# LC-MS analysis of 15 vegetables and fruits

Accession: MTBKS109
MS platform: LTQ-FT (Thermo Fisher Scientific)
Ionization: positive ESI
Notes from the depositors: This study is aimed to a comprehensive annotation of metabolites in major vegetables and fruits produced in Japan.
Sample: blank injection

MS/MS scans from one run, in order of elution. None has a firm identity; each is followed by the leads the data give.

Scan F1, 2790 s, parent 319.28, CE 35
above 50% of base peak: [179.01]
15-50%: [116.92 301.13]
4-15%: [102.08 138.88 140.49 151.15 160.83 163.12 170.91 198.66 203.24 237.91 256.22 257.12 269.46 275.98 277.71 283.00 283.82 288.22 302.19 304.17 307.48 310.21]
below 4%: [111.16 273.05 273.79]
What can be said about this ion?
Ion formula probably C18H39O4+. This spectrum alone may not be enough to confirm it. The spectrum may be mixed.

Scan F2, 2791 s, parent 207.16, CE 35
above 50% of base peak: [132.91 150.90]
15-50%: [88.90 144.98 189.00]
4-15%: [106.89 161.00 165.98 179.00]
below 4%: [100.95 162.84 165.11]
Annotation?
Ion formula probably C10H23O4+. This spectrum alone may not be enough to confirm it.

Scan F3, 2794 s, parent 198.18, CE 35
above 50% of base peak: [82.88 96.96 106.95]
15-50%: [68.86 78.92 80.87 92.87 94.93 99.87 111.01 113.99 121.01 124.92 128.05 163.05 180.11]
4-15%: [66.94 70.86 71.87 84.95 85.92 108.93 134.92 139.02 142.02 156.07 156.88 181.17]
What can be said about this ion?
Ion formula probably C12H24NO+. This spectrum alone may not be enough to confirm it.

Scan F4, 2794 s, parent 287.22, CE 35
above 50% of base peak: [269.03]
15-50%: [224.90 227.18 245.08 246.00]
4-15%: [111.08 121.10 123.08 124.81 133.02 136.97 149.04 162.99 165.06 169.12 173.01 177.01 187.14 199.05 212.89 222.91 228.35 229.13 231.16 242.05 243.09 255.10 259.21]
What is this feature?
Ion formula probably C16H31O4+. This spectrum alone may not be enough to confirm it.

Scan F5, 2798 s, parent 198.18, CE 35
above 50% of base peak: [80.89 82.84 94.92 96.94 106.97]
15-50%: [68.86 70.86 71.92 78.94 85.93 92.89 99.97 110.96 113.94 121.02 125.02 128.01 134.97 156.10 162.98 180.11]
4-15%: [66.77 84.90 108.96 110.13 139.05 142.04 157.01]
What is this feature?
Ion formula probably C12H24NO+. This spectrum alone may not be enough to confirm it.

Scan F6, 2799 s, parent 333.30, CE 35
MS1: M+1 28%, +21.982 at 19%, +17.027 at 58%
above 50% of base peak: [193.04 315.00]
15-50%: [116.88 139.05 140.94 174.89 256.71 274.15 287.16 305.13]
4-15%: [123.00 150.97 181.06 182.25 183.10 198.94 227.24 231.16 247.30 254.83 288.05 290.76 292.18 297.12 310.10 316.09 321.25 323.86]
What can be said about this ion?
Ion formula probably C19H41O4+. This spectrum alone may not be enough to confirm it.

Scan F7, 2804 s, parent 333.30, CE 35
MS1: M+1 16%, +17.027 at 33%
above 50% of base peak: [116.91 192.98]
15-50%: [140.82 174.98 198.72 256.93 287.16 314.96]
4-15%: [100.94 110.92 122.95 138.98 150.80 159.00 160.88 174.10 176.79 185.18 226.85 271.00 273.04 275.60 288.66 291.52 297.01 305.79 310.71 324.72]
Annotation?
Ion formula probably C19H41O4+. This spectrum alone may not be enough to confirm it.

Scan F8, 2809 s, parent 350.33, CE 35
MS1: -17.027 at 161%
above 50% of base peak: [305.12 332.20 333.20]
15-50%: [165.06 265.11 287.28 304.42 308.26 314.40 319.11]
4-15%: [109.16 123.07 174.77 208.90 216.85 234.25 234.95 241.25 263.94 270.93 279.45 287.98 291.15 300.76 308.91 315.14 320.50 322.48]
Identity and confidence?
Ion formula probably C19H44NO4+. This spectrum alone may not be enough to confirm it.

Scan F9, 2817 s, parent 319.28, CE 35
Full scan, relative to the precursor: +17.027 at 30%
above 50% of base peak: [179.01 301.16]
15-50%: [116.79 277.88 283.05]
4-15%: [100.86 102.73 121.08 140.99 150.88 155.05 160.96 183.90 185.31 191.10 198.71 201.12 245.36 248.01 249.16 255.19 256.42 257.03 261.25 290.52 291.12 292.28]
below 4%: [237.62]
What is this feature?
Ion formula probably C18H39O4+. This spectrum alone may not be enough to confirm it.

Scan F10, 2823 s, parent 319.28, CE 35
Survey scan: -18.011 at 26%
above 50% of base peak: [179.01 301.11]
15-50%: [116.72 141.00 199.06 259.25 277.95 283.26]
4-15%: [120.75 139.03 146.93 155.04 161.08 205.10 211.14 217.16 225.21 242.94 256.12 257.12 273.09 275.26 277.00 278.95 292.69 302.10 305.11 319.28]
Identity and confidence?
Ion formula probably C18H39O4+. This spectrum alone may not be enough to confirm it.

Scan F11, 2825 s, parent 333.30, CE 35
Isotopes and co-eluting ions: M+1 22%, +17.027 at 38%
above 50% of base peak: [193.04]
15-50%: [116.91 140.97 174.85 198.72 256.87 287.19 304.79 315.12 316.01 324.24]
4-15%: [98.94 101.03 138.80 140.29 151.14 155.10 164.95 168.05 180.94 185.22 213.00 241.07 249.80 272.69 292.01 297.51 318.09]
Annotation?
Ion formula probably C19H41O4+. This spectrum alone may not be enough to confirm it.

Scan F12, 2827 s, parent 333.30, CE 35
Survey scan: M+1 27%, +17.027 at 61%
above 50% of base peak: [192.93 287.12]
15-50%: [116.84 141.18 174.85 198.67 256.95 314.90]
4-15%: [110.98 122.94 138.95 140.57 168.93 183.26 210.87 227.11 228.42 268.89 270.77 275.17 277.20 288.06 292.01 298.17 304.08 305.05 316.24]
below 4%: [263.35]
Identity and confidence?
Ion formula probably C19H41O4+. This spectrum alone may not be enough to confirm it.

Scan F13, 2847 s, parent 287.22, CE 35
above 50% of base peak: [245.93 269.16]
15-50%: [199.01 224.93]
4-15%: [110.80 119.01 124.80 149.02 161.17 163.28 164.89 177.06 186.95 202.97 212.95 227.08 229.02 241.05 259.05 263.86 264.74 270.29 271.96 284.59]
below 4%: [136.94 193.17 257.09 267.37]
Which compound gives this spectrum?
Ion formula probably C16H31O4+. This spectrum alone may not be enough to confirm it.

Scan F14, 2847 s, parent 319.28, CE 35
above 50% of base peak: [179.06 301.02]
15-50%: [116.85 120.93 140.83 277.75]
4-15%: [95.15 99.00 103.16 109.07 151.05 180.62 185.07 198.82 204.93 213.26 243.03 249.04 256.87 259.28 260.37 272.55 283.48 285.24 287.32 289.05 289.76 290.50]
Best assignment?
Ion formula probably C18H39O4+. This spectrum alone may not be enough to confirm it.

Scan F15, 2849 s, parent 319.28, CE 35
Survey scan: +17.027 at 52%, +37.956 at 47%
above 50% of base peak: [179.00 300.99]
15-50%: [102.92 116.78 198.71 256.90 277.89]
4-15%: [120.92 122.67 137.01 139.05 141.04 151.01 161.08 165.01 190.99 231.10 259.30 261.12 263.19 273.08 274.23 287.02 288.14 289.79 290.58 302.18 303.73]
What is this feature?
Ion formula probably C18H39O4+. This spectrum alone may not be enough to confirm it.

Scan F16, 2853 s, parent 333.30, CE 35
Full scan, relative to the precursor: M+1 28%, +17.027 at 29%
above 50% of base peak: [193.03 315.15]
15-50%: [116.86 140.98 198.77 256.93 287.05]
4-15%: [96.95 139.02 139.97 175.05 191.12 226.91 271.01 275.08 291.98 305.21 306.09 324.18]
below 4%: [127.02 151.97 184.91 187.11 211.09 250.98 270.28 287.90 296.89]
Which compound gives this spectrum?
Ion formula probably C19H41O4+. This spectrum alone may not be enough to confirm it.

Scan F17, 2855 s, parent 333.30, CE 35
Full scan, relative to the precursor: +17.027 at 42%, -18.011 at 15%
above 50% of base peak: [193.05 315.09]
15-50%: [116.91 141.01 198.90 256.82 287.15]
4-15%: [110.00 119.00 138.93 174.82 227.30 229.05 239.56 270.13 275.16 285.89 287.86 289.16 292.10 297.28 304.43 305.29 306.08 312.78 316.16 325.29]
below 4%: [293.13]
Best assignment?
Ion formula probably C19H41O4+. This spectrum alone may not be enough to confirm it.

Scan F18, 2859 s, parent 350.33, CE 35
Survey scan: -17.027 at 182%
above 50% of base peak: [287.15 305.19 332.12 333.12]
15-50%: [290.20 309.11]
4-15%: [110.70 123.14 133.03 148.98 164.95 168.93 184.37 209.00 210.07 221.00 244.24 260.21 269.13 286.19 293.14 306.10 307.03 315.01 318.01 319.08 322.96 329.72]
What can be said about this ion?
Ion formula probably C19H44NO4+. This spectrum alone may not be enough to confirm it.

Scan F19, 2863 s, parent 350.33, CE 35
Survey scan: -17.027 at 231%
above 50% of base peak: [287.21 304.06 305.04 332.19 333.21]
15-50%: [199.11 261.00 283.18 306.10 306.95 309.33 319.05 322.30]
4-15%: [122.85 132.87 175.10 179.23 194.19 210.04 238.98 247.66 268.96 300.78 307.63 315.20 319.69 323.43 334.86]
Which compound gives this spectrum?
Ion formula probably C19H44NO4+. This spectrum alone may not be enough to confirm it.
